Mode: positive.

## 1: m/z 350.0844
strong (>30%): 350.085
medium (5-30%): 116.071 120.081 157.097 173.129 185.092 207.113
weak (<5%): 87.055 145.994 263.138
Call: Composition C14H17NNaO8+; not identified further. Another ion of the same compound would help confirm this. Retention 114 s.

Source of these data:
Organism: Zea mays, Bacillus subtilis
Mass spectrometer: Q-Exactive
Preparation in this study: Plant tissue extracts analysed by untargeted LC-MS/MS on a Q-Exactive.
Material: root
Time: time point T3
Study: Corn Time Laps II
Tags: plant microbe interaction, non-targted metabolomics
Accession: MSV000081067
